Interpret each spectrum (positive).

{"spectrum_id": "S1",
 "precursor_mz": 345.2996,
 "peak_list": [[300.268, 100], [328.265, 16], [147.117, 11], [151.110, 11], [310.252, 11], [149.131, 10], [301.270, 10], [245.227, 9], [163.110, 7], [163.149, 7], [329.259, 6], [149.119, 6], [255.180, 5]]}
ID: Not annotated. It comes off at 10.6 min.

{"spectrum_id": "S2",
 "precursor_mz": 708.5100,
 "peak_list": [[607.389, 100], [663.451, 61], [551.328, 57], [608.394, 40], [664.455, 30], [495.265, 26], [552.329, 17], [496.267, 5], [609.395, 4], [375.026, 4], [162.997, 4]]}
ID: Losses from the precursor: C2H7N to 663.451. Formula candidates: C46H66N3O3+ 0.08. It comes off at 13.4 min.

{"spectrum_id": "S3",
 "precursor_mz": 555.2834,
 "peak_list": [[237.221, 100, "C16H29O+"], [311.257, 97, "C19H35O3+"], [219.210, 83, "C16H27+"], [220.213, 18], [312.262, 12], [149.133, 11], [255.232, 9], [163.149, 9], [151.111, 8, "C10H15O+"], [153.130, 7], [238.223, 7], [217.123, 7], [203.144, 5]]}
ID: A weak lead: SQMG 16:1, C25H46O11S, [M+H]+. It comes off at 9.0 min.

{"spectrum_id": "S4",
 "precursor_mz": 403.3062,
 "peak_list": [[171.137, 100, "C10H19O2+ (piece *CCOC(=O)C(CC)CCCC)"], [185.080, 18, "C9H13O4+"], [157.014, 14], [161.131, 8], [145.099, 7], [149.021, 7], [172.139, 5]]}
ID: [M+H]+ of C22H42O6, probably Triethylene glycol bis(2-ethylhexanoate), CCCCC(CC)C(=O)OCCOCCOCCOC(=O)C(CC)CCCC. It comes off at 10.9 min.
Structure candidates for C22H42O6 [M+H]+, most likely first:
Triethylene glycol bis(2-ethylhexanoate), CCCCC(CC)C(=O)OCCOCCOCCOC(=O)C(CC)CCCC 78%
something else 22%

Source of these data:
Organism: Synechococcus sp.
Instrument: maXis
This injection: method: positive mode, MS2, maXis; material: seawater DOM plus 15 ug algae extract (medium algae proportion); extract: PPL solid phase extract in 50% methanol
Dataset: DOM LCMS Interlab Ring Trial - Lab 10
Keywords: Interlab DOM LCMS ring trial
